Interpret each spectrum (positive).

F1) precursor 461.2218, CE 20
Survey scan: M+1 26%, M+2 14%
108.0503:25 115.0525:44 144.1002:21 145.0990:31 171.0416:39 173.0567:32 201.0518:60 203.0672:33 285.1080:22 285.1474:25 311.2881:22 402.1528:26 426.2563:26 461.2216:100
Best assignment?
Mass differences fit C3H9N to 402.1528. Formula: undetermined. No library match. Retention time: 499 s.

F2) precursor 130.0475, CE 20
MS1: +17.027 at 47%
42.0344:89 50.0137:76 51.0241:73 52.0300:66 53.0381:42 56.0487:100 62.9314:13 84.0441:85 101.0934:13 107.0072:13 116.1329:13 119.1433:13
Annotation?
Likely formula C5H7NO3 ([M+H]+, ion C5H8NO3+). A better scan would help confirm this. Retention time: 509 s.
Fragment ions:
84.0441: C4H6NO+
56.0487: C3H6N+
53.0381: C4H5+
51.0241: C4H3+
42.0344: C2H4N+
Candidates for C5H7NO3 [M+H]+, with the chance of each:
Pyroglutamic acid, O=C1CCC(C(=O)O)N1 0.08
4-hydroxy-2,3-dihydro-1H-pyrrole-2-carboxylic acid, O=C(O)C1CC(O)=CN1 0.03
not listed 0.89

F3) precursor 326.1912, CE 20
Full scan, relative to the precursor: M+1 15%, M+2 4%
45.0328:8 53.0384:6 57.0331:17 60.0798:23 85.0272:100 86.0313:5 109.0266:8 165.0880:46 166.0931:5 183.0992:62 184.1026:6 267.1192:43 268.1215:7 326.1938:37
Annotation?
Tentative composition C17H28NO5+. Retention time: 522 s.
Fragment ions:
326.1938: C17H28NO5+ (precursor)
267.1192: C14H19O5+
183.0992: C10H15O3+
109.0266: C6H5O2+
85.0272: C4H5O2+
60.0798: C3H10N+
57.0331: C3H5O+
53.0384: C4H5+
45.0328: C2H5O+

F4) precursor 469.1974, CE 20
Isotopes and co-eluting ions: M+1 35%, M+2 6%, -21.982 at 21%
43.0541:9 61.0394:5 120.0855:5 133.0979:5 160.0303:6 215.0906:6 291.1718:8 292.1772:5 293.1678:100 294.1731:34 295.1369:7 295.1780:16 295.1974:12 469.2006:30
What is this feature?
Tentative composition C21H34NaO10+. A better scan would help confirm this. Retention time: 524 s.
Fragment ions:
469.2006: C21H34NaO10+ (precursor)
295.1369: C12H23O8+
293.1678: C15H26NaO4+
215.0906: C10H15O5+
43.0541: C3H7+

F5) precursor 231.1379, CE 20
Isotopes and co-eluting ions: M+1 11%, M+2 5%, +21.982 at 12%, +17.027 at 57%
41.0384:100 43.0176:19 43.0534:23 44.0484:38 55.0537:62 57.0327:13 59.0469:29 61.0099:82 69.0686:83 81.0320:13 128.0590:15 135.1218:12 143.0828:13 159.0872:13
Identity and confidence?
Ion formula C12H23O2S+; adduct and structure open. A better scan would help confirm this. Retention time: 531 s.
Fragment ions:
81.0320: C5H5O+
69.0686: C5H9+
61.0099: C2H5S+
57.0327: C3H5O+
55.0537: C4H7+
43.0534: C3H7+
43.0176: C2H3O+
41.0384: C3H5+

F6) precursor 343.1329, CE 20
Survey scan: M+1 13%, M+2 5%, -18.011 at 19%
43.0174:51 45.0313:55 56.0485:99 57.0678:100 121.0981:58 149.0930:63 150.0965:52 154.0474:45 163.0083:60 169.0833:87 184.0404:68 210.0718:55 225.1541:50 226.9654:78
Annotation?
Tentative composition C16H23O8+. A better scan would help confirm this. Some main peaks are unassigned, so the spectrum may be mixed. Retention time: 540 s.

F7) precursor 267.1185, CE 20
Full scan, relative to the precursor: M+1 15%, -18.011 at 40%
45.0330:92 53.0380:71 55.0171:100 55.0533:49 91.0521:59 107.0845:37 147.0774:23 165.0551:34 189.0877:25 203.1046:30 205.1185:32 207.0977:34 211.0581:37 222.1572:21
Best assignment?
Ion formula C14H19O5+; adduct and structure open. A better scan would help confirm this. Retention time: 540 s.
Fragment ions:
211.0581: C10H11O5+
203.1046: C13H15O2+
165.0551: C9H9O3+
107.0845: C8H11+
91.0521: C7H7+
55.0533: C4H7+
55.0171: C3H3O+
53.0380: C4H5+
45.0330: C2H5O+

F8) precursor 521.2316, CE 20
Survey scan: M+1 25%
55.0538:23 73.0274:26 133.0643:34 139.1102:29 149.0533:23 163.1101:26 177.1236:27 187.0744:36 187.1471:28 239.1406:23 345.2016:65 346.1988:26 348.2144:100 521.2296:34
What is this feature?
Mass differences fit C6H8O6 to 345.2016. Low-mass fragments fit 73.0274 C3H5O2+, 55.0538 C4H7+. Ranked ion formulas (unconfirmed): C22H37N2O12+ (87% of fragment height). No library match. Retention time: 549 s.

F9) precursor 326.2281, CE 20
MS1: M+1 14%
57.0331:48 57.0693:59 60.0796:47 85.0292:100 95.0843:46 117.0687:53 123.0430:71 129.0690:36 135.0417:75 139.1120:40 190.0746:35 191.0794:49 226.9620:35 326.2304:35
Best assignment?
Tentative composition C18H32NO4+. A better scan would help confirm this. Retention time: 553 s.
Fragment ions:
326.2304: C18H32NO4+ (precursor)
139.1120: C9H15O+
135.0417: C8H7O2+
129.0690: C10H9+
123.0430: C7H7O2+
117.0687: C9H9+
95.0843: C7H11+
85.0292: C4H5O2+
60.0796: C3H10N+
57.0693: C4H9+
57.0331: C3H5O+

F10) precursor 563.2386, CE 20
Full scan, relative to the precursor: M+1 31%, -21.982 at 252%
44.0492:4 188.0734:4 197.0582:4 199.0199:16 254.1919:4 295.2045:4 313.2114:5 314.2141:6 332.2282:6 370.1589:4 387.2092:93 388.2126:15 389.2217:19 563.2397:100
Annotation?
Ion formula C27H40NaO11+; adduct and structure open. A better scan would help confirm this. Retention time: 555 s.
Fragment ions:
563.2397: C27H40NaO11+ (precursor)
387.2092: C21H32NaO5+
199.0199: C6H8NaO6+

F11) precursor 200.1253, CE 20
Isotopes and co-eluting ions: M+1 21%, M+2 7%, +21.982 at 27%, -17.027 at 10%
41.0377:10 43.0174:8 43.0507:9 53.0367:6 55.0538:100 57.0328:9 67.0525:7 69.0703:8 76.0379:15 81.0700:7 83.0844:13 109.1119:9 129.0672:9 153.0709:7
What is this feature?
Tentative composition C10H18NO3+. Retention time: 561 s.
Fragment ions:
83.0844: C6H11+
81.0700: C6H9+
76.0379: C2H6NO2+
69.0703: C5H9+
67.0525: C5H7+
57.0328: C3H5O+
55.0538: C4H7+
53.0367: C4H5+
43.0174: C2H3O+
41.0377: C3H5+

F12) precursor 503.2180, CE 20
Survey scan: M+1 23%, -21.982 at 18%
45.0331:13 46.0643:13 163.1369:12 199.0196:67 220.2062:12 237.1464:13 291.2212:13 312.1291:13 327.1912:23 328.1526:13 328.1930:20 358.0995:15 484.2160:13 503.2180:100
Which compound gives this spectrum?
Tentative composition C25H36NaO9+. A better scan would help confirm this. Retention time: 575 s.
Fragment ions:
503.2180: C25H36NaO9+ (precursor)
327.1912: C19H28NaO3+
199.0196: C6H8NaO6+
45.0331: C2H5O+

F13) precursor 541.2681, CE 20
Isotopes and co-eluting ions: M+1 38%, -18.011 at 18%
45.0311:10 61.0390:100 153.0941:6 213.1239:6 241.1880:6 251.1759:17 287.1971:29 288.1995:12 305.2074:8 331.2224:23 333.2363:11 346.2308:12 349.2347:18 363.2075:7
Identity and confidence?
Ranked ion formulas (unconfirmed): C21H41N4O12+ (96% of fragment height). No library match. Retention time: 580 s.

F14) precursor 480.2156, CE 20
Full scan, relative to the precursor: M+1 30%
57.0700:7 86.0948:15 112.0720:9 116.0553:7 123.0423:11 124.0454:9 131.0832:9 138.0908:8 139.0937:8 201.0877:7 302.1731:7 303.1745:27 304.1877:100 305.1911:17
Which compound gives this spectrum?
Tentative composition C24H34NO9+. A better scan would help confirm this. Retention time: 585 s.
Fragment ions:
304.1877: C18H26NO3+
303.1745: C22H23O+
302.1731: C18H24NO3+
201.0877: C13H13O2+
138.0908: C8H12NO+
131.0832: C10H11+
123.0423: C7H7O2+
86.0948: C5H12N+
57.0700: C4H9+

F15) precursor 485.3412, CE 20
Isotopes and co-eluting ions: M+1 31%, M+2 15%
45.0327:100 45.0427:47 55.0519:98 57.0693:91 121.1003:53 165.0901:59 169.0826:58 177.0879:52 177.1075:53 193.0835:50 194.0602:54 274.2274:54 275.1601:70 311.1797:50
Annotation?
Low-mass fragments fit 57.0693 C4H9+, 45.0327 C2H5O+. Formula: undetermined. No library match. Retention time: 590 s.

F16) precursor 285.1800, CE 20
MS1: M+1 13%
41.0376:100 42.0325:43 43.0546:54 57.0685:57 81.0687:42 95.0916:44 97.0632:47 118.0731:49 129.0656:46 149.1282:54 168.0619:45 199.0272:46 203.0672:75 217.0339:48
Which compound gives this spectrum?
Tentative composition C19H25O2+. A better scan would help confirm this. Some main peaks are unassigned, so the spectrum may be mixed. Retention time: 593 s.

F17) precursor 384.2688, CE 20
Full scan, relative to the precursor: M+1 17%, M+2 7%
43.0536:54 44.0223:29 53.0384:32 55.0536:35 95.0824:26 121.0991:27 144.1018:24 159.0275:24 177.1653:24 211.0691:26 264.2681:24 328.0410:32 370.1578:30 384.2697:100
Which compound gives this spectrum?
Tentative composition C21H38NO5+. A better scan would help confirm this. Retention time: 594 s.
Fragment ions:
384.2697: C21H38NO5+ (precursor)
264.2681: C18H34N+
159.0275: C6H7O5+
144.1018: C7H14NO2+
121.0991: C9H13+
55.0536: C4H7+
53.0384: C4H5+
43.0536: C3H7+

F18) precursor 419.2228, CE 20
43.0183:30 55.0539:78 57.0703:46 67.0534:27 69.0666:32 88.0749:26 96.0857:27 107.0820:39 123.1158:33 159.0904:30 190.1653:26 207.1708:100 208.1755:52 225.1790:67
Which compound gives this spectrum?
Low-mass fragments fit 88.0749 C4H10NO+, 57.0703 C4H9+, 55.0539 C4H7+, 43.0183 C2H3O+. Formula: undetermined. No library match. The spectrum may be mixed. Retention time: 608 s.

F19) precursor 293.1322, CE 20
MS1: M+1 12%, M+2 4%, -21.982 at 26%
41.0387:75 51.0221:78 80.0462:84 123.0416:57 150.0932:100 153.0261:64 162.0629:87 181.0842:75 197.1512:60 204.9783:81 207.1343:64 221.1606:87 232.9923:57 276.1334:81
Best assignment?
Mass differences fit C3H2O3 to 207.1343. Low-mass fragments fit 41.0387 C3H5+. Formula: undetermined. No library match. Retention time: 611 s.

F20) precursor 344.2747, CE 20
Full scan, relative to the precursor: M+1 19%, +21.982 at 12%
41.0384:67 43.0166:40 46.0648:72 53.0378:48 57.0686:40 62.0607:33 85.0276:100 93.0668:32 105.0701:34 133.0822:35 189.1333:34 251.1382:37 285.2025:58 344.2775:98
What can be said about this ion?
Ion formula C19H38NO4+; adduct and structure open. A better scan would help confirm this. Retention time: 615 s.

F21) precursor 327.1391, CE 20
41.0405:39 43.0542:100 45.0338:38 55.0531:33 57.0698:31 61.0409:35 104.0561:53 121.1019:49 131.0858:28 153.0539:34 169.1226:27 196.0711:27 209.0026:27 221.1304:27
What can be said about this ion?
Low-mass fragments fit 121.1019 C9H13+, 57.0698 C4H9+, 55.0531 C4H7+, 45.0338 C2H5O+, 43.0542 C3H7+. Formula: undetermined. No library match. Retention time: 615 s.

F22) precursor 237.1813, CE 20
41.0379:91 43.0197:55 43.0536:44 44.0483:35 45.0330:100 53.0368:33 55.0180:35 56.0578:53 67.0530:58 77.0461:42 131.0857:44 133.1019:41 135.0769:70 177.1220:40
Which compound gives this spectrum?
Ion formula C15H25O2+; adduct and structure open. A better scan would help confirm this. The spectrum may be mixed. Retention time: 616 s.
Fragment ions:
133.1019: C10H13+
67.0530: C5H7+
55.0180: C3H3O+
53.0368: C4H5+
45.0330: C2H5O+
43.0536: C3H7+
41.0379: C3H5+

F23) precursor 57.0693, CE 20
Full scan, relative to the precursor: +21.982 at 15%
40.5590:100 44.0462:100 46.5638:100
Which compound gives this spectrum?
Ion formula C4H9+; adduct and structure open. May be an in-source fragment. Retention time: 616 s.

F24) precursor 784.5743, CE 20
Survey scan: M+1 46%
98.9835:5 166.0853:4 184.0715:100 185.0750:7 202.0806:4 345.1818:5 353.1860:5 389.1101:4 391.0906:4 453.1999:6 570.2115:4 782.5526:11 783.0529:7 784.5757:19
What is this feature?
Likely formula C44H82NO8P ([M+H]+, ion C44H83NO8P+). Retention time: 616 s.
Fragment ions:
784.5757: C44H83NO8P+ (precursor)
184.0715: C5H15NO4P+
166.0853: C9H12NO2+
98.9835: H4O4P+

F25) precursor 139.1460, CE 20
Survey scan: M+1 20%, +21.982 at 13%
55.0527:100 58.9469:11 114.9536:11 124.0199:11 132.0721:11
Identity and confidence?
Low-mass fragments fit 55.0527 C4H7+. Ranked ion formulas (unconfirmed): C10H19+ (43% of fragment height). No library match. Retention time: 617 s.

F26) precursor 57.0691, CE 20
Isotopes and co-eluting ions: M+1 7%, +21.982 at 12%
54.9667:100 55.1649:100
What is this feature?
Tentative composition C4H9+. May be an in-source fragment. Some main peaks are unassigned, so the spectrum may be mixed. Retention time: 619 s.

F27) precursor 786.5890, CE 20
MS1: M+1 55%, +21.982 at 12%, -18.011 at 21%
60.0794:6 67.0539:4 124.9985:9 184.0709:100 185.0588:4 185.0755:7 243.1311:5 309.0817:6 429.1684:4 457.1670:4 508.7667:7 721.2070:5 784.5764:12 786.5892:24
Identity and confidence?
Tentative composition C44H85NO8P+. A better scan would help confirm this. Retention time: 619 s.
Fragment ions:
786.5892: C44H85NO8P+ (precursor)
185.0588: C12H9O2+
184.0709: C5H15NO4P+
124.9985: C2H6O4P+
67.0539: C5H7+
60.0794: C3H10N+

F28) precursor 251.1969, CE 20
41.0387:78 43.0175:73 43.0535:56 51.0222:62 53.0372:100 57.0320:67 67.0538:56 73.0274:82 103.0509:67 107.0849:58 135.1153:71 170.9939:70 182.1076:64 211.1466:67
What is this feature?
Tentative composition C16H27O2+. A better scan would help confirm this. The spectrum may be mixed. Retention time: 621 s.
Fragment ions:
135.1153: C10H15+
107.0849: C8H11+
73.0274: C3H5O2+
67.0538: C5H7+
57.0320: C3H5O+
53.0372: C4H5+
51.0222: C4H3+
43.0535: C3H7+
43.0175: C2H3O+
41.0387: C3H5+

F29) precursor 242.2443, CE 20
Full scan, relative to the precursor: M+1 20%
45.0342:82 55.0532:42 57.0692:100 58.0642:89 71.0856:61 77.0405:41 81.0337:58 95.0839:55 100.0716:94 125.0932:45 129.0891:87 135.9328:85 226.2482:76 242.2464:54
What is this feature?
Low-mass fragments fit 58.0642 C3H8N+, 57.0692 C4H9+, 55.0532 C4H7+. Formula: undetermined. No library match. Retention time: 623 s.

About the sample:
Species: Homo sapiens
Acquired on: Bruker TIMS tof MS
Material: urine
Extract: FASP filtrate
Sample metadata: sample source: Urine; chromatography: Reversed phase; Bruker Intensity Solo 1.8 C18-2 (2.1 × 100 mm 1.8 μm 90 Å); factor: Metabolite peak Area
Dataset: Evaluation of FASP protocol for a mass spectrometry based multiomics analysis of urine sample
